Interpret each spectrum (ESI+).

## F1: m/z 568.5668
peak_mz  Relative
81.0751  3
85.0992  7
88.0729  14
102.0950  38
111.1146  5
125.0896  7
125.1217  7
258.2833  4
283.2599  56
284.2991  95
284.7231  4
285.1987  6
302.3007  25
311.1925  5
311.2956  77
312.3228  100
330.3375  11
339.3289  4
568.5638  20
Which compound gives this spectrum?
Tentative composition C36H74NO3+. This scan alone may not settle the call. Some main peaks are unassigned, so the spectrum may be mixed. Retention 1786 s.

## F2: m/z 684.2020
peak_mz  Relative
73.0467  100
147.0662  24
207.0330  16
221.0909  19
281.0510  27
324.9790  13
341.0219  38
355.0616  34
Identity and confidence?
Likely siloxane background ion. Confidence 0.95. Retention 1796 s.

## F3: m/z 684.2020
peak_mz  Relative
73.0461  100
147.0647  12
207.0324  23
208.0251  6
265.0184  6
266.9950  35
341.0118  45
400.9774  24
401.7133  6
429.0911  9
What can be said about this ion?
Likely siloxane background ion. Confidence 0.95. Retention 1809 s.

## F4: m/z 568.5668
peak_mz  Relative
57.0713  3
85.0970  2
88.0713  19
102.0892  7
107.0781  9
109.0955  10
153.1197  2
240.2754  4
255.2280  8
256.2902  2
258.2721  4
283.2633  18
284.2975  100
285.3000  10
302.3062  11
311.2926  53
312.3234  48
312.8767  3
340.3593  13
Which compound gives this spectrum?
The ion is C36H74NO3+. This scan alone may not settle the call. Retention 1810 s.

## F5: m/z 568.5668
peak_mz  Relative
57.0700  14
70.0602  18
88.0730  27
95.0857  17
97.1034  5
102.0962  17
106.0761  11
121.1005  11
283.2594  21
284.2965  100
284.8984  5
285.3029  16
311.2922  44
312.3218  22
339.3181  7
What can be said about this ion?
The ion is C36H74NO3+. This scan alone may not settle the call. Retention 1811 s.

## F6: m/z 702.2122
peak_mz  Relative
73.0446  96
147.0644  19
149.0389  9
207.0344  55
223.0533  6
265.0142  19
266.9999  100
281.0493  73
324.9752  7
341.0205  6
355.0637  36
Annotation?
Likely siloxane background ion. Confidence 0.95. Retention 1814 s.

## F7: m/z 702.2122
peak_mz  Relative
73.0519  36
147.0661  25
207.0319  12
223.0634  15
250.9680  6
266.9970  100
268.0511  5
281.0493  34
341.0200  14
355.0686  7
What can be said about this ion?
Likely siloxane background ion. Confidence 0.95. Retention 1826 s.

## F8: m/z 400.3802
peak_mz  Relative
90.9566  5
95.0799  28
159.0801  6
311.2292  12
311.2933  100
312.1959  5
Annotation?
Tentative composition C24H50NO3+. Confidence 0.82. Retention 1839 s.

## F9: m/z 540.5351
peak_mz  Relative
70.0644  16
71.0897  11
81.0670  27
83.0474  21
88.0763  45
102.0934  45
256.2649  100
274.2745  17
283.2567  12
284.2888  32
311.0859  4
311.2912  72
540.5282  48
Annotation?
The ion is C34H70NO3+. This scan alone may not settle the call. Retention 1853 s.

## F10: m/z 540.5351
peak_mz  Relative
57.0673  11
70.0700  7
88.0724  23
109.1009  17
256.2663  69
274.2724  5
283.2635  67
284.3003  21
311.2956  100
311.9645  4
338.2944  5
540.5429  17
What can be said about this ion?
The ion is C34H70NO3+. This scan alone may not settle the call. Confidence 0.92. Retention 1854 s.

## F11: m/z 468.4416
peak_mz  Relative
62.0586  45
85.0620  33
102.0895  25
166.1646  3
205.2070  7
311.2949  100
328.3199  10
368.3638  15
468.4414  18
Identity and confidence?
Tentatively CCCCCCCCCCCCCCCCCC(=O)OCCN1C(C)(C)CC(O)CC1(C)C or a related isomer (C29H57NO3, [M+H]+). This scan alone may not settle the call. Confidence 0.66. Retention 1874 s.
Chance of each structure for C29H57NO3 [M+H]+: CCCCCCCCCCCCCCCCCC(=O)OCCN1C(C)(C)CC(O)CC1(C)C (0.66); none of these (0.34)

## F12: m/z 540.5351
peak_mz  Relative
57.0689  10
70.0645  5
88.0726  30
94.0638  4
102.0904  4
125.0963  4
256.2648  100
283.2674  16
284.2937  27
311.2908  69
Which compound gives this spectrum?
Tentative composition C34H70NO3+. The call may need more than this one scan. Retention 1878 s.

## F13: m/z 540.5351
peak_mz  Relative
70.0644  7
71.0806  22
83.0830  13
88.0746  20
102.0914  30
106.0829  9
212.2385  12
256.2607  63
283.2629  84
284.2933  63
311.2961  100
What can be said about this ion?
Tentative composition C34H70NO3+. The call may need more than this one scan. Retention 1890 s.

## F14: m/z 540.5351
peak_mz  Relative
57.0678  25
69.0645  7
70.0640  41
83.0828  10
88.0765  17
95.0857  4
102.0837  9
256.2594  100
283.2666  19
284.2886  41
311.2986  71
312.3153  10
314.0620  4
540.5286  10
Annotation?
Tentative composition C34H70NO3+. The call may need more than this one scan. Some main peaks are unassigned, so the spectrum may be mixed. Retention 1916 s.

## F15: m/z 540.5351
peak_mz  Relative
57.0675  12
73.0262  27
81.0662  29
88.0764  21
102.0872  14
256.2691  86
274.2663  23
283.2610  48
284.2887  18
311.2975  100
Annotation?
Tentative composition C34H70NO3+. The call may need more than this one scan. Retention 1927 s.

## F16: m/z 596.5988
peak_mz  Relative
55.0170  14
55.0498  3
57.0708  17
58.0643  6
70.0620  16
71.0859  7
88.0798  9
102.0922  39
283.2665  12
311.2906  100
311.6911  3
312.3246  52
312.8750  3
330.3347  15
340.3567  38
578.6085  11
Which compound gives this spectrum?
Small ions: 71.0859 C5H11+, 58.0643 C3H8N+, 57.0708 C4H9+, 55.0170 C3H3O+. Retention 2016 s.

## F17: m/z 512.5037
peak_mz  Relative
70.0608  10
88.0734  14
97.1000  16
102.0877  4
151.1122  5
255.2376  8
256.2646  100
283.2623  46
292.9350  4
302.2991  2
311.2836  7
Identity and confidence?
Small ions: 151.1122 C10H15O+, 97.1000 C7H13+. Retention 2027 s.

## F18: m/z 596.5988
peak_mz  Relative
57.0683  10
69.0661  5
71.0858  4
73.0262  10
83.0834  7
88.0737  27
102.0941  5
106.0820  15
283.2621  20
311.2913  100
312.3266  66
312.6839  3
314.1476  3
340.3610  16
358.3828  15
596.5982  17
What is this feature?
Tentative composition C38H78NO3+. This scan alone may not settle the call. Some main peaks are unassigned, so the spectrum may be mixed. Retention 2029 s.

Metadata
Acquired on: 6530A Q-TOF LC/MS
Run type: pooled QC
Project: Vibrio cholerae in planktonic and biofilm growth modes exposed to Ag nanoparticles
